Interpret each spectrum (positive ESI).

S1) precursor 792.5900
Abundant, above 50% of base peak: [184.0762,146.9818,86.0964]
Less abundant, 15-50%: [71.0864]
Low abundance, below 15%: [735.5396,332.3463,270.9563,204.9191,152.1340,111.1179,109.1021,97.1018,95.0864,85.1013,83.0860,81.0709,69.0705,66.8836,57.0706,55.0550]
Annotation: The ion is C46H83NO7P+. Estimated probability 0.91. Retention time: 6.8 min.
Fragment ions: m/z 55.0550 C4H7+ | m/z 57.0706 C4H9+ | m/z 69.0705 C5H9+ | m/z 71.0864 C5H11+ | m/z 83.0860 C6H11+ | m/z 85.1013 C6H13+ | m/z 86.0964 C5H12N+ | m/z 95.0864 C7H11+ | m/z 97.1018 C7H13+ | m/z 109.1021 C8H13+ | m/z 184.0762 C12H10NO+

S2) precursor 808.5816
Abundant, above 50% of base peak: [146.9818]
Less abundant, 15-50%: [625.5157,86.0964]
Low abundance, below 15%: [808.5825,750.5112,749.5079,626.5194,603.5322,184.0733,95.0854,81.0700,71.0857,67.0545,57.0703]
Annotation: Likely formula C44H84NO8P ([M+Na]+, ion C44H84NNaO8P+). Likely class: Glycerophospholipids. Estimated probability 0.73. Retention time: 6.8 min.
Fragment ions: m/z 57.0703 C4H9+ | m/z 67.0545 C5H7+ | m/z 71.0857 C5H11+ | m/z 81.0700 C6H9+ | m/z 86.0964 C5H12N+ | m/z 95.0854 C7H11+ | m/z 146.9818 C2H5NaO4P+ | m/z 749.5079 C41H75NaO8P+ (loss of C3H9N) | m/z 808.5825 C44H84NNaO8P+ precursor

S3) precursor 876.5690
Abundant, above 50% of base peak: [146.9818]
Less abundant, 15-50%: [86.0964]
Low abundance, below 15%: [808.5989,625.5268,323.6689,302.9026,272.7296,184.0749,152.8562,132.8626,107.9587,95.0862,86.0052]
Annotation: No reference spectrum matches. No formula scored well. Small ions: 95.0862 C7H11+, 86.0964 C5H12N+. Retention time: 6.9 min.

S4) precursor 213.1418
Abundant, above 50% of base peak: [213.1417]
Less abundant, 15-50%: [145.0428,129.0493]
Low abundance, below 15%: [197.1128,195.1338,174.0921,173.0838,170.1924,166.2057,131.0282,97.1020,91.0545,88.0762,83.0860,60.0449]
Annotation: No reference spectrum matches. No formula scored well. Small ions: 97.1020 C7H13+, 83.0860 C6H11+. Retention time: 6.9 min.

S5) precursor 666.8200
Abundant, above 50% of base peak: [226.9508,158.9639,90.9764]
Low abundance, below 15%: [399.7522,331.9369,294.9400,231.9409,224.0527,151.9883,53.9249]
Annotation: Likely inorganic or metal-containing ion. Estimated probability 0.80. Retention time: 6.9 min.

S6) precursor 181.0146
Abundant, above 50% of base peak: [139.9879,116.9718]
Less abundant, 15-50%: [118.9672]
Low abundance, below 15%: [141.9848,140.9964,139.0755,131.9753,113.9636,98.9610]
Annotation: Likely inorganic or metal-containing ion. Estimated probability 0.80. Retention time: 6.9 min.

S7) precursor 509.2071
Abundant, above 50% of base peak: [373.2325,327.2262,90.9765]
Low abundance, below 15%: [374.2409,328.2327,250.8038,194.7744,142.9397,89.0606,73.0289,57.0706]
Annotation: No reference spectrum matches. No formula scored well. Small ions: 89.0606 C4H9O2+, 57.0706 C4H9+. Retention time: 7.0 min.

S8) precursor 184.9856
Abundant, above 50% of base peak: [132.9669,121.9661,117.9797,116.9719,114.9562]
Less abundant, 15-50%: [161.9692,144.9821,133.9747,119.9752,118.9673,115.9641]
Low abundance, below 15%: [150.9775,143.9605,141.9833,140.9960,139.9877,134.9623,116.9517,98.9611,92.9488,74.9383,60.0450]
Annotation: Likely inorganic or metal-containing ion. Estimated probability 0.80. Retention time: 7.0 min.

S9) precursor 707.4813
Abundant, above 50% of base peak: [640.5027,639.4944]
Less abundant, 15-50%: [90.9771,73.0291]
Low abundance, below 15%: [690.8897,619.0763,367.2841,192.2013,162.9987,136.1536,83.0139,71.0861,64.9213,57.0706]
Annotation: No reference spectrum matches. No formula scored well. Small ions: 73.0291 C3H5O2+, 71.0861 C5H11+, 57.0706 C4H9+. Retention time: 7.0 min.

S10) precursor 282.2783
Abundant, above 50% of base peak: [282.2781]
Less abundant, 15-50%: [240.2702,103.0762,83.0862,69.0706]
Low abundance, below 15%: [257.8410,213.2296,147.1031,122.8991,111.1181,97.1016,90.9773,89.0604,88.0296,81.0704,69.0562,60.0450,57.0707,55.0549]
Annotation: The ion is C18H36NO+. A better scan would help confirm this. Retention time: 7.0 min.

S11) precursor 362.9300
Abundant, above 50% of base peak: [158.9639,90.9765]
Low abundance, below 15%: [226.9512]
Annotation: Likely salt cluster ion: C2H9O10SNa6+. Estimated probability 0.97. Retention time: 7.0 min.

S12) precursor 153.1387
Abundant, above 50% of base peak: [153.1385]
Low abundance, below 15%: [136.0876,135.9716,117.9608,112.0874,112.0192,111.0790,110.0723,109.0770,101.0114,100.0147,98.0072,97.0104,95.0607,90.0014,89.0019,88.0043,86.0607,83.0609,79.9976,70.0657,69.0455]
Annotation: The ion is C9H17N2+. This ion alone may not settle the call. Retention time: 7.0 min.

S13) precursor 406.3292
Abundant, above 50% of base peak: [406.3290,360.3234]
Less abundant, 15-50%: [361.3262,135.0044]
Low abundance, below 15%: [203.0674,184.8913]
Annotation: Best ion formula, uncertain: C25H44NO3+. A better scan would help confirm this. Retention time: 7.0 min.

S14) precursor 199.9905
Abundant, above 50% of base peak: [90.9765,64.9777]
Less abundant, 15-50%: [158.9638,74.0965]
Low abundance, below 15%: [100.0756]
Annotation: Likely inorganic or metal-containing ion. Estimated probability 0.80. Retention time: 7.0 min.

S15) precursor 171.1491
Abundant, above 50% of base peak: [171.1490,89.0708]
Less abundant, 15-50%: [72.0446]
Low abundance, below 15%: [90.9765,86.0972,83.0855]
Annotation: Likely formula C9H18N2O ([M+H]+, ion C9H19N2O+). Estimated probability 0.88. Retention time: 7.0 min.
Structure candidates for C9H18N2O [M+H]+, most likely first: 3-Cyclohexyl-1,1-dimethylurea, CN(C)C(=O)NC1CCCCC1: 27% | something else: 73%
Fragment ions: m/z 72.0446 C3H6NO+ (loss of C6H13N) | m/z 83.0855 C6H11+ (loss of C3H8N2O) | m/z 86.0972 C5H12N+ (loss of C4H7NO) | m/z 89.0708 C3H9N2O+ (loss of C6H10) | m/z 171.1490 C9H19N2O+ precursor

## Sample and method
Source: Homo sapiens
MS platform: Q Exactive
Study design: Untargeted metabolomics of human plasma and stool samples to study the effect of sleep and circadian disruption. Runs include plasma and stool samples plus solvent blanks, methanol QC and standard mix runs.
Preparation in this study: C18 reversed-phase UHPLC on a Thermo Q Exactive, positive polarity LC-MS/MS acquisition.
Material: blood plasma
Method: C18 RP-UHPLC, positive mode, Q Exactive
Dataset: ONR HumanStudy
